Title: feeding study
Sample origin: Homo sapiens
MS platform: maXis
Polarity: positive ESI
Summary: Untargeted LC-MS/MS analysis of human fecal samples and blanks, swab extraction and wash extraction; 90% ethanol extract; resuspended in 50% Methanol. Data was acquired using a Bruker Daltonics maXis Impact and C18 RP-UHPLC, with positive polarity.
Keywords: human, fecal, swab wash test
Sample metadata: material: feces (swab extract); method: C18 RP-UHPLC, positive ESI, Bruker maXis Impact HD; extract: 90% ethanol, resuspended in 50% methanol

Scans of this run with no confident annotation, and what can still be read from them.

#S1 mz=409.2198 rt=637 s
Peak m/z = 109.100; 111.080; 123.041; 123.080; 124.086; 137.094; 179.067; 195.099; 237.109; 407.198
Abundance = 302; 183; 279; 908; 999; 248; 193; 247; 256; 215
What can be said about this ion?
Tentative formulas, best first: C20H34NaO7+ 0.10.

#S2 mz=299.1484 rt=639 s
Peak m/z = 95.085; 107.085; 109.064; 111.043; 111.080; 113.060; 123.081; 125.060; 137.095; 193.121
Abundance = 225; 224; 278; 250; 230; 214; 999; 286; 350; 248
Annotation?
Peaks explained: 137.095 C9H13O+, 125.060 C7H9O2+, 111.043 C6H7O2+, 109.064 C7H9O+. Tentative composition C15H23O6+. Confidence 0.75.

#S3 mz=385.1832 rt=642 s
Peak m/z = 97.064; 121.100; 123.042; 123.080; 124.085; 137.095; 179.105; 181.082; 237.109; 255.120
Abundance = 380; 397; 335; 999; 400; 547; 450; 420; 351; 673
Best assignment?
Tentative formulas, best first: C17H30NaO8+ 0.09.

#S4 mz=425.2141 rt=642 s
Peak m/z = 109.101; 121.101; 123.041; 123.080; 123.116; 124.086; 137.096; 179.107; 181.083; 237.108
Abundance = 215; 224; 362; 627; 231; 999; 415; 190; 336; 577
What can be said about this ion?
Tentative composition C20H34NaO8+. This scan alone may not settle the call. Confidence 0.74.

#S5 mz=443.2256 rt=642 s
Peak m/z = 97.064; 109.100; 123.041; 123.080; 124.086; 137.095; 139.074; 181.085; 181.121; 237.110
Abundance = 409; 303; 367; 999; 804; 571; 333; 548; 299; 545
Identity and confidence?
Tentative composition C20H36NaO9+. This scan alone may not settle the call. Confidence 0.66.

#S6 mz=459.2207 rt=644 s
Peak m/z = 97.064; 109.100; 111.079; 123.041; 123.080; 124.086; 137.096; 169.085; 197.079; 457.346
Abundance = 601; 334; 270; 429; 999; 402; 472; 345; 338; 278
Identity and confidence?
Tentative formulas, best first: C22H35O10+ 0.45.

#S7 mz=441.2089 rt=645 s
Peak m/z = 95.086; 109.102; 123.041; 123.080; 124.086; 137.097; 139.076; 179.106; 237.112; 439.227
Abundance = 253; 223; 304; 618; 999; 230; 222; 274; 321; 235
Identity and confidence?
Tentative formulas, best first: C20H34NaO9+ 0.09. Low-mass fragments fit 109.102 C8H13+, 95.086 C7H11+.

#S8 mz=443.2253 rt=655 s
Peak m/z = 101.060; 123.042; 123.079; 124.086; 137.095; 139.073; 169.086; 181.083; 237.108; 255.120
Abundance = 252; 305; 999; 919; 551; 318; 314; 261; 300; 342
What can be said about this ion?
Tentative composition C22H35O9+. The call may need more than this one scan. Confidence 0.52.
